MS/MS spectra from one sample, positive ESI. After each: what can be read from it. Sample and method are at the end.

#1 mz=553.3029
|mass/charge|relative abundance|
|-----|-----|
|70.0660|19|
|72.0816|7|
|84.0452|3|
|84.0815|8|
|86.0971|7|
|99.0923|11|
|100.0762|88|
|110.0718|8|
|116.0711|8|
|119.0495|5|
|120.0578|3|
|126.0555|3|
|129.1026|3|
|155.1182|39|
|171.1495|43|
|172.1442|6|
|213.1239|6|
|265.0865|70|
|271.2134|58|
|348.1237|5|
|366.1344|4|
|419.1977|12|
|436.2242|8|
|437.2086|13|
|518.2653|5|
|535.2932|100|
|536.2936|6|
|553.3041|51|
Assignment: Neutral losses: H2O to 535.2932. By mass alone: 116.0711 C5H10NO2+, 110.0718 C5H8N3+, 100.0762 C5H10NO+, 99.0923 C5H11N2+, 86.0971 C5H12N+, 84.0815 C5H10N+, 72.0816 C4H10N+, 70.0660 C4H8N+. Possible markers: 70.0660 (proline immonium). Candidate ion formulas, none certain: C30H41N4O6+ (94% of fragment height). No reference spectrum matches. It comes off at 8.6 min.

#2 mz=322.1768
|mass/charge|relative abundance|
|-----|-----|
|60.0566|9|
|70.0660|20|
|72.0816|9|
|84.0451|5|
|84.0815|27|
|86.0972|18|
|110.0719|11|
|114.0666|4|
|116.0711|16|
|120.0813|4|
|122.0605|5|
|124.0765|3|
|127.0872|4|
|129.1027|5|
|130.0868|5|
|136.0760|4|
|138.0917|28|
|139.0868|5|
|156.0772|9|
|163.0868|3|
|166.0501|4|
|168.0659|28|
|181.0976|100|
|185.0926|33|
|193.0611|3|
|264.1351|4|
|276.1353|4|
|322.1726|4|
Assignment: Ion formula probably C16H24N3O4+. (p = 0.59). It comes off at 8.5 min.
Annotated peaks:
  m/z 276.1353 C14H18N3O3+ (C2H6O lost)
  m/z 185.0926 C8H13N2O3+
  m/z 181.0976 C9H13N2O2+
  m/z 168.0659 C8H10NO3+
  m/z 156.0772 C6H10N3O2+
  m/z 139.0868 C7H11N2O+
  m/z 138.0917 C8H12NO+
  m/z 136.0760 C8H10NO+
  m/z 130.0868 C6H12NO2+
  m/z 129.1027 C6H13N2O+
  m/z 122.0605 C7H8NO+
  m/z 116.0711 C5H10NO2+
  m/z 110.0719 C5H8N3+
  m/z 86.0972 C5H12N+
  m/z 84.0815 C5H10N+
  m/z 84.0451 C4H6NO+
  m/z 72.0816 C4H10N+
  m/z 70.0660 C4H8N+

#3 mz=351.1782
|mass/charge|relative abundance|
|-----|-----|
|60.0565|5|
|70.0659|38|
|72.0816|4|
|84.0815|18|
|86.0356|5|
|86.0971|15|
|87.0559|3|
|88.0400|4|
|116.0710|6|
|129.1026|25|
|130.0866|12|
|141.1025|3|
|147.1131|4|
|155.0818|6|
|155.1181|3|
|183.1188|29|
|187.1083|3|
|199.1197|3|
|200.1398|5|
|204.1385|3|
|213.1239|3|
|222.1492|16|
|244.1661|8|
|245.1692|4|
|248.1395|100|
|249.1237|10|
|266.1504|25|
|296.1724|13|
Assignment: By mass alone: 116.0710 C5H10NO2+, 86.0971 C5H12N+, 84.0815 C5H10N+, 70.0659 C4H8N+. Possible markers: 86.0971 (leucine or isoleucine immonium), 84.0815 (lysine or pipecolate immonium), 70.0659 (proline immonium). Formula: undetermined. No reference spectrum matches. It comes off at 8.5 min.

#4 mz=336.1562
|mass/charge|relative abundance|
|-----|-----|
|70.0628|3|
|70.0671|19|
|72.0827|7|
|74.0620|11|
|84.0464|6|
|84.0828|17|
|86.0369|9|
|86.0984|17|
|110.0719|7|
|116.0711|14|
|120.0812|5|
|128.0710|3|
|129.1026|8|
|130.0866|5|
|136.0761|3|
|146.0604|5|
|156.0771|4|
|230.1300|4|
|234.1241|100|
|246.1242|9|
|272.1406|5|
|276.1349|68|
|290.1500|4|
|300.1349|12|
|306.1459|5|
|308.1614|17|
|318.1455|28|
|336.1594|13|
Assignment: C16H22N3O5+; most likely C16H21N3O5 as [M+H]+. No structure assigned. (p = 0.79). It comes off at 8.5 min.
Annotated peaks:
  m/z 336.1594 precursor
  m/z 318.1455 C16H20N3O4+ (H2O lost)
  m/z 308.1614 C15H22N3O4+ (CO lost)
  m/z 306.1459 C15H20N3O4+ (CH2O lost)
  m/z 300.1349 C16H18N3O3+ (2 H2O lost)
  m/z 290.1500 C15H20N3O3+ (CH2O2 lost)
  m/z 276.1349 C14H18N3O3+ (C2H4O2 lost)
  m/z 272.1406 C15H18N3O2+ (CH2O2 + H2O lost)
  m/z 246.1242 C13H16N3O2+ (C3H6O3 lost)
  m/z 234.1241 C12H16N3O2+
  m/z 230.1300 C13H16N3O+
  m/z 146.0604 C9H8NO+
  m/z 130.0866 C6H12NO2+
  m/z 129.1026 C6H13N2O+
  m/z 120.0812 C8H10N+
  m/z 116.0711 C5H10NO2+
  m/z 110.0719 C5H8N3+

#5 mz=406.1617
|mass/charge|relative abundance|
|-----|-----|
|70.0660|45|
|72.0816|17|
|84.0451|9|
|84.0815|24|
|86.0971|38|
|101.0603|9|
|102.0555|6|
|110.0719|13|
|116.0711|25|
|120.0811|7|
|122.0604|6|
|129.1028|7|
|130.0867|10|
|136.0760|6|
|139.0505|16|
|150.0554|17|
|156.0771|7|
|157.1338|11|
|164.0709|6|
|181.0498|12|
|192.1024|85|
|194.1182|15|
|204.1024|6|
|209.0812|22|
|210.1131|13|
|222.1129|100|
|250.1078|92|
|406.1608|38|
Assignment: Ion formula probably C19H24N3O7+. This scan alone may not settle the call. (p = 0.71). It comes off at 8.5 min.
Annotated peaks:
  m/z 406.1608 precursor
  m/z 250.1078 C13H16NO4+
  m/z 222.1129 C12H16NO3+
  m/z 210.1131 C11H16NO3+
  m/z 209.0812 C11H13O4+
  m/z 204.1024 C12H14NO2+
  m/z 194.1182 C11H16NO2+
  m/z 192.1024 C11H14NO2+
  m/z 181.0498 C9H9O4+
  m/z 164.0709 C9H10NO2+
  m/z 157.1338 C8H17N2O+
  m/z 156.0771 C6H10N3O2+
  m/z 150.0554 C8H8NO2+
  m/z 139.0505 C6H7N2O2+
  m/z 136.0760 C8H10NO+
  m/z 130.0867 C6H12NO2+
  m/z 129.1028 C6H13N2O+
  m/z 122.0604 C7H8NO+
  m/z 120.0811 C8H10N+
  m/z 116.0711 C5H10NO2+
  m/z 110.0719 C5H8N3+
  m/z 102.0555 C4H8NO2+
  m/z 101.0603 C5H9O2+
  m/z 86.0971 C5H12N+
  m/z 84.0815 C5H10N+
  m/z 84.0451 C4H6NO+
  m/z 72.0816 C4H10N+
  m/z 70.0660 C4H8N+

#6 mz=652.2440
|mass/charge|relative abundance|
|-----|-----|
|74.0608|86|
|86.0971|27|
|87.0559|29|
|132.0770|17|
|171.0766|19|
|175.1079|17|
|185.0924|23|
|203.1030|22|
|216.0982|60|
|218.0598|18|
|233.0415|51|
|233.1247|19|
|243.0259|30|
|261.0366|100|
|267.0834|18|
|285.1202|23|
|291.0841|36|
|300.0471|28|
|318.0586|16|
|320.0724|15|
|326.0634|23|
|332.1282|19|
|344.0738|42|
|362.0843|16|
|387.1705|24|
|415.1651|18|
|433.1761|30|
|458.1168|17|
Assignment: By mass alone: 171.0766 C7H11N2O3+, 87.0559 C3H7N2O+, 86.0971 C5H12N+, 74.0608 C3H8NO+. Formula: undetermined. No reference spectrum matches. It comes off at 8.5 min.

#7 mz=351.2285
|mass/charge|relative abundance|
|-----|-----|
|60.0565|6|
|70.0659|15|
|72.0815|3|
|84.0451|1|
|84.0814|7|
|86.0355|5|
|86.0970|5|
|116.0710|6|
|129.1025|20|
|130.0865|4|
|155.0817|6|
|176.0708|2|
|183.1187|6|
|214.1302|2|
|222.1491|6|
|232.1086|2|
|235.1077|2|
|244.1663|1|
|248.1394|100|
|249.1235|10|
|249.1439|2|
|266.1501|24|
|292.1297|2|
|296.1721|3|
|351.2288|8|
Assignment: Ion formula probably C19H31N2O4+. This scan alone may not settle the call. It comes off at 8.6 min.

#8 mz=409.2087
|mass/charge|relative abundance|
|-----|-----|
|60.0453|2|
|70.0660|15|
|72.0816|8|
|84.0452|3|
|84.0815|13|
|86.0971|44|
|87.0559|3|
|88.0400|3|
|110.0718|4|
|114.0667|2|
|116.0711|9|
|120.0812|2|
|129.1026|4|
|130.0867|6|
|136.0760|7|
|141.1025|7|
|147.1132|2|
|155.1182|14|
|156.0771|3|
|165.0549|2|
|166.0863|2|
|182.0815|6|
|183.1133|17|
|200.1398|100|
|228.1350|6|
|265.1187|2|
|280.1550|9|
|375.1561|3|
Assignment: [M+H]+ of C19H28N4O6; a weak lead is Asn-Ile-Tyr, CCC(C)C(NC(=O)C(N)CC(N)=O)C(=O)NC(Cc1ccc(O)cc1)C(=O)O or something close to it. (p = 0.52). It comes off at 8.5 min.
Ranked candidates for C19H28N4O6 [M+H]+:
  Asn-Ile-Tyr, CCC(C)C(NC(=O)C(N)CC(N)=O)C(=O)NC(Cc1ccc(O)cc1)C(=O)O: 15%
  Asn-Leu-Tyr, CC(C)CC(NC(=O)C(N)CC(N)=O)C(=O)NC(Cc1ccc(O)cc1)C(=O)O: 4%
  Ile-Asn-Tyr, CCC(C)C(N)C(=O)NC(CC(N)=O)C(=O)NC(Cc1ccc(O)cc1)C(=O)O: 4%
  none of these: 77%
Annotated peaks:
  m/z 280.1550 C15H22NO4+
  m/z 228.1350 C10H18N3O3+
  m/z 200.1398 C9H18N3O2+
  m/z 183.1133 C9H15N2O2+
  m/z 182.0815 C9H12NO3+
  m/z 155.1182 C8H15N2O+
  m/z 141.1025 C7H13N2O+
  m/z 136.0760 C8H10NO+
  m/z 130.0867 C6H12NO2+
  m/z 116.0711 C5H10NO2+
  m/z 110.0718 C5H8N3+
  m/z 86.0971 C5H12N+
  m/z 84.0815 C5H10N+
  m/z 72.0816 C4H10N+
  m/z 70.0660 C4H8N+

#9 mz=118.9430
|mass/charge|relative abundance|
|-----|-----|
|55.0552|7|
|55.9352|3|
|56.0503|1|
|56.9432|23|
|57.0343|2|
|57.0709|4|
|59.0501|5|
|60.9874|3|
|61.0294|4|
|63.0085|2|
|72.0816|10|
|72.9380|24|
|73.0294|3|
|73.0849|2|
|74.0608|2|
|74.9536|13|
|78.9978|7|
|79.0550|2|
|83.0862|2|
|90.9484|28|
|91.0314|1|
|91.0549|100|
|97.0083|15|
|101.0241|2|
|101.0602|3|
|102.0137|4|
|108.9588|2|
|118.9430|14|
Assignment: Probably not a sample metabolite as such: iron adduct ion, FeCH3O3+. (p = 0.97). It comes off at 8.5 min.

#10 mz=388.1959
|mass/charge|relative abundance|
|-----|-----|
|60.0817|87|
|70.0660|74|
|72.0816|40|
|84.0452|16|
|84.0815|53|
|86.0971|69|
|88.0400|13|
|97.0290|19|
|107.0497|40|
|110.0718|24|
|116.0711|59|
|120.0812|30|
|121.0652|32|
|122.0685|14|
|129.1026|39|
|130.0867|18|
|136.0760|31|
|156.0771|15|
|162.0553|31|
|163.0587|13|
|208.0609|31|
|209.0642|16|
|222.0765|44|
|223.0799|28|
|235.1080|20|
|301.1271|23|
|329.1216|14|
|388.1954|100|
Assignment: By mass alone: 156.0771 C6H10N3O2+, 120.0812 C8H10N+, 116.0711 C5H10NO2+, 107.0497 C7H7O+, 97.0290 C5H5O2+, 88.0400 C3H6NO2+, 86.0971 C5H12N+, 84.0815 C5H10N+, 84.0452 C4H6NO+, 72.0816 C4H10N+, 70.0660 C4H8N+, 60.0817 C3H10N+. Possible markers: 120.0812 (phenylalanine immonium), 86.0971 (leucine or isoleucine immonium), 84.0815 (lysine or pipecolate immonium). Formula: undetermined. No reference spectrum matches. It comes off at 8.6 min.

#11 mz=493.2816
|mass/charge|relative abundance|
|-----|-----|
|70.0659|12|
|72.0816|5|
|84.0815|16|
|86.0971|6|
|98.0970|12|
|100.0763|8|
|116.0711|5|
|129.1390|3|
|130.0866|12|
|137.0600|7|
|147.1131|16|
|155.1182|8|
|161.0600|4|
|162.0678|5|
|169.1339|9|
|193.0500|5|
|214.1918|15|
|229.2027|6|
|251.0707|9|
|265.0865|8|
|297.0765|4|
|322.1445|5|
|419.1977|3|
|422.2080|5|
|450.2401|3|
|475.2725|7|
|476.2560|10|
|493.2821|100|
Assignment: [M+H]+ of C28H36N4O4; a weak lead is O=C1C2c3cc(ccc3OC2c2ccc(O)cc2)C2CC(O)=NCCCN1CCCCNCCCN2 or something close to it. (p = 0.51). It comes off at 8.6 min.
Ranked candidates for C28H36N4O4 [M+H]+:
  O=C1C2c3cc(ccc3OC2c2ccc(O)cc2)C2CC(O)=NCCCN1CCCCNCCCN2: 33%
  O=C1CC2NCCCNCCCCN(CCCN1)C(=O)C=Cc1ccc(O)c(c1)Oc1ccc2cc1: 13%
  O=C1CC2NCCCNCCCCN(CCCN1)C(=O)C1c3c(cccc32)OC1c1ccc(O)cc1: 5%
  none of these: 49%
Annotated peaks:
  m/z 493.2821 precursor
  m/z 476.2560 C28H34N3O4+ (NH3 lost)
  m/z 475.2725 C28H35N4O3+ (H2O lost)
  m/z 450.2401 C26H32N3O4+ (C2H5N lost)
  m/z 422.2080 C24H28N3O4+ (C4H9N lost)
  m/z 419.1977 C25H27N2O4+ (C3H10N2 lost)
  m/z 322.1445 C20H20NO3+
  m/z 297.0765 C15H11N3O4+•
  m/z 265.0865 C17H13O3+
  m/z 251.0707 C16H11O3+
  m/z 229.2027 C11H25N4O+
  m/z 214.1918 C11H24N3O+
  m/z 193.0500 C10H9O4+
  m/z 169.1339 C9H17N2O+
  m/z 162.0678 C8H8N3O+
  m/z 161.0600 C10H9O2+
  m/z 155.1182 C8H15N2O+
  m/z 147.1131 C6H15N2O2+
  m/z 137.0600 C8H9O2+
  m/z 130.0866 C6H12NO2+
  m/z 129.1390 C7H17N2+
  m/z 116.0711 C5H10NO2+
  m/z 100.0763 C5H10NO+
  m/z 98.0970 C6H12N+
  m/z 86.0971 C5H12N+
  m/z 84.0815 C5H10N+
  m/z 72.0816 C4H10N+
  m/z 70.0659 C4H8N+

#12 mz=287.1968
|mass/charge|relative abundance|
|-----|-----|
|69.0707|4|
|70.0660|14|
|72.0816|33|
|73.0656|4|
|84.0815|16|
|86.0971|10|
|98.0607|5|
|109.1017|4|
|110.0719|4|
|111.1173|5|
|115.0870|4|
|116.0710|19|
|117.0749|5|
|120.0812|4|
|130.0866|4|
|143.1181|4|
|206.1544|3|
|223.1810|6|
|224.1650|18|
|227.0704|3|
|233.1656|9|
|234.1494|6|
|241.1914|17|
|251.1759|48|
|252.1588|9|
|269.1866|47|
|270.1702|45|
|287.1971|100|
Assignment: Tentatively the lipid FA 10:2;O3 amide of putrescine (C14H26N2O4, [M+H]+). (p = 0.74). It comes off at 8.5 min.
Annotated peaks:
  m/z 287.1971 precursor
  m/z 270.1702 C14H24NO4+ (NH3 lost)
  m/z 269.1866 C14H25N2O3+ (H2O lost)
  m/z 251.1759 C14H23N2O2+ (2 H2O lost)
  m/z 241.1914 C13H25N2O2+ (CH2O2 lost)
  m/z 234.1494 C14H20NO2+ (2 H2O + NH3 lost)
  m/z 233.1656 C14H21N2O+ (3 H2O lost)
  m/z 224.1650 C13H22NO2+ (CH5NO2 lost)
  m/z 223.1810 C13H23N2O+ (CH2O2 + H2O lost)
  m/z 206.1544 C13H20NO+ (CH7NO3 lost)
  m/z 143.1181 C7H15N2O+
  m/z 130.0866 C6H12NO2+
  m/z 120.0812 C8H10N+
  m/z 116.0710 C5H10NO2+
  m/z 115.0870 C5H11N2O+
  m/z 111.1173 C8H15+
  m/z 109.1017 C8H13+
  m/z 98.0607 C5H8NO+
  m/z 86.0971 C5H12N+
  m/z 84.0815 C5H10N+
  m/z 73.0656 C4H9O+
  m/z 72.0816 C4H10N+
  m/z 70.0660 C4H8N+
  m/z 69.0707 C5H9+

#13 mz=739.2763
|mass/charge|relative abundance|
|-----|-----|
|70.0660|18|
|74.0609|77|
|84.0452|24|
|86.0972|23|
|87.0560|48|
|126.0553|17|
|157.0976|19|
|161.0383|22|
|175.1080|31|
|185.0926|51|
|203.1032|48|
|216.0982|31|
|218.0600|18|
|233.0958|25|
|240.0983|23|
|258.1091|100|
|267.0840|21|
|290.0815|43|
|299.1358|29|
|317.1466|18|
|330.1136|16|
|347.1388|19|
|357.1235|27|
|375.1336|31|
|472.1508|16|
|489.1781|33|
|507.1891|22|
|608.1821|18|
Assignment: C27H47N8O12S2+; most likely C27H46N8O12S2 as [M+H]+. No structure assigned. (p = 0.73). It comes off at 8.5 min.
Annotated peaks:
  m/z 608.1821 C21H34N7O10S2+
  m/z 240.0983 C10H14N3O4+
  m/z 216.0982 C8H14N3O4+
  m/z 203.1032 C8H15N2O4+
  m/z 175.1080 C7H15N2O3+
  m/z 157.0976 C7H13N2O2+
  m/z 126.0553 C6H8NO2+
  m/z 87.0560 C3H7N2O+
  m/z 86.0972 C5H12N+
  m/z 84.0452 C4H6NO+
  m/z 74.0609 C3H8NO+
  m/z 70.0660 C4H8N+

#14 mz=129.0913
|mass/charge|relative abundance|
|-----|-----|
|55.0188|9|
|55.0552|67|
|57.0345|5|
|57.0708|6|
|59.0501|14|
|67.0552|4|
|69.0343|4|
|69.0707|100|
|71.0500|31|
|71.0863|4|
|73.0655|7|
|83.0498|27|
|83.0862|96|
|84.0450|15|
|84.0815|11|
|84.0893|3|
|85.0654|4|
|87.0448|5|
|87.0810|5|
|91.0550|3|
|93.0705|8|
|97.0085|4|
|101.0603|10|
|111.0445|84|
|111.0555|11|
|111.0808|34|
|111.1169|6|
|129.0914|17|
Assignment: Neutral losses: H2O to 111.0808, CH2O2 to 83.0862, C2H6O to 83.0498, C2H4O2 to 69.0707. By mass alone: 101.0603 C5H9O2+, 87.0810 C5H11O+, 87.0448 C4H7O2+, 84.0815 C5H10N+, 84.0450 C4H6NO+, 83.0862 C6H11+, 83.0498 C5H7O+, 73.0655 C4H9O+, 71.0500 C4H7O+, 69.0707 C5H9+, 59.0501 C3H7O+, 57.0708 C4H9+, 55.0552 C4H7+, 55.0188 C3H3O+. Possible markers: 84.0450 (glutamate or glutamine fragment). Formula: undetermined. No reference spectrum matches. It comes off at 8.5 min.

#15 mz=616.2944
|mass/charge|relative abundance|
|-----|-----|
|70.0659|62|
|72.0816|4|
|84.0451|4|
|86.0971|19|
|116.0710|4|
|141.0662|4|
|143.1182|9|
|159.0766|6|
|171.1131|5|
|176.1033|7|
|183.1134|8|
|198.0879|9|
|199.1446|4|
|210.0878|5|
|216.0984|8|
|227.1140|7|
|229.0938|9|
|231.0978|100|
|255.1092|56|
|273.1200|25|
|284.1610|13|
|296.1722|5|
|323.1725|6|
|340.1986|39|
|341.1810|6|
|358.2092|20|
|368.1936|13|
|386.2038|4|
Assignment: C25H42N7O11+; most likely C25H41N7O11 as [M+H]+. No structure assigned. This scan alone may not settle the call. (p = 0.79). It comes off at 8.5 min.
Annotated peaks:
  m/z 284.1610 C13H22N3O4+
  m/z 231.0978 C9H15N2O5+
  m/z 216.0984 C8H14N3O4+
  m/z 210.0878 C9H12N3O3+
  m/z 199.1446 C10H19N2O2+
  m/z 198.0879 C8H12N3O3+
  m/z 183.1134 C9H15N2O2+
  m/z 176.1033 C6H14N3O3+
  m/z 171.1131 C8H15N2O2+
  m/z 159.0766 C6H11N2O3+
  m/z 143.1182 C7H15N2O+
  m/z 141.0662 C6H9N2O2+
  m/z 116.0710 C5H10NO2+
  m/z 86.0971 C5H12N+
  m/z 70.0659 C4H8N+

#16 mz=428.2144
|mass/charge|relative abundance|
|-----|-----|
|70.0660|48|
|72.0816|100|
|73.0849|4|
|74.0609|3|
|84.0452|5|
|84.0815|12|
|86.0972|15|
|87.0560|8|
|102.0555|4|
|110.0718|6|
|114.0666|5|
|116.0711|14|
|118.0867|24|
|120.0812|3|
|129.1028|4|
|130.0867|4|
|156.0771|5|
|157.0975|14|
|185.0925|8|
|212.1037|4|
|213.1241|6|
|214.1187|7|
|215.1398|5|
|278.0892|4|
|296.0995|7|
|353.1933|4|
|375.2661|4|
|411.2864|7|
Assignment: By mass alone: 118.0867 C5H12NO2+, 116.0711 C5H10NO2+, 114.0666 C4H8N3O+, 87.0560 C3H7N2O+, 86.0972 C5H12N+, 84.0815 C5H10N+, 84.0452 C4H6NO+, 72.0816 C4H10N+, 70.0660 C4H8N+. Possible markers: 86.0972 (leucine or isoleucine immonium), 70.0660 (proline immonium). Candidate ion formulas, none certain: C18H30N5O7+ (96% of fragment height). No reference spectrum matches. It comes off at 8.6 min.

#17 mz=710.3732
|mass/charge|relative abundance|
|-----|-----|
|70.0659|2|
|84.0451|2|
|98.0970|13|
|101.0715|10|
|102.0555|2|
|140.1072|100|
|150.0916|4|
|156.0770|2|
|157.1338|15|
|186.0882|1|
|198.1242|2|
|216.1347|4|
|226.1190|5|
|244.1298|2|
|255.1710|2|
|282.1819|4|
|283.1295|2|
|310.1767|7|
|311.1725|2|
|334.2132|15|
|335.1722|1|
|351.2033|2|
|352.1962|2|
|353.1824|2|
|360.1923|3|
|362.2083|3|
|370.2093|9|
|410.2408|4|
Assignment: By mass alone: 101.0715 C4H9N2O+, 98.0970 C6H12N+. Formula: undetermined. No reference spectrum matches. It comes off at 8.5 min.

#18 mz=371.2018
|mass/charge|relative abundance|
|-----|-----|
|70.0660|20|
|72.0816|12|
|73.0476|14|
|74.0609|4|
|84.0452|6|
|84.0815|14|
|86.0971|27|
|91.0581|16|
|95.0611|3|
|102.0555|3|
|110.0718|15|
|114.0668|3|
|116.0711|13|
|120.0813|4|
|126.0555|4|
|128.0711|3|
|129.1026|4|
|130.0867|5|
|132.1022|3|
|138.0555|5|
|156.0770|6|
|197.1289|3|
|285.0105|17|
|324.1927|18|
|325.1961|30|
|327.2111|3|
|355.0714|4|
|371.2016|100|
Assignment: Neutral losses: CH2O2 to 325.1961. By mass alone: 156.0770 C6H10N3O2+, 120.0813 C8H10N+, 116.0711 C5H10NO2+, 102.0555 C4H8NO2+, 95.0611 C5H7N2+, 86.0971 C5H12N+, 84.0815 C5H10N+, 84.0452 C4H6NO+, 74.0609 C3H8NO+, 72.0816 C4H10N+, 70.0660 C4H8N+. Possible markers: 86.0971 (leucine or isoleucine immonium), 84.0815 (lysine or pipecolate immonium), 84.0452 (glutamate or glutamine fragment). Candidate ion formulas, none certain: C18H31N2O4S+ (69% of fragment height). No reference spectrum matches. It comes off at 8.6 min.

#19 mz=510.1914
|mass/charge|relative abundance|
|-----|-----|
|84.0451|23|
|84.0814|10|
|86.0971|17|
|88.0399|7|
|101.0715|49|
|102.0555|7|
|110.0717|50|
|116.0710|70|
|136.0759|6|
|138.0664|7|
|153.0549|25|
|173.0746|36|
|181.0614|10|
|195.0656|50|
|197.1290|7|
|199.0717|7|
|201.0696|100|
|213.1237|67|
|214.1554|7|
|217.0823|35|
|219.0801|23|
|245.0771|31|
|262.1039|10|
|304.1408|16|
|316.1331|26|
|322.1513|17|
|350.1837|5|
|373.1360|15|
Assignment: C22H29N4O10+; most likely C22H28N4O10 as [M+H]+. No structure assigned. The selected precursor is its M+1 isotope peak. (p = 0.85). It comes off at 8.5 min.

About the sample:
Source given for the study: C57BL/6
Mass spectrometer: Q-Exactive
Study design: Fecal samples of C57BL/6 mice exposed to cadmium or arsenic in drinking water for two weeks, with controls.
Method: nanoLC Q-Exactive positive DDA
Data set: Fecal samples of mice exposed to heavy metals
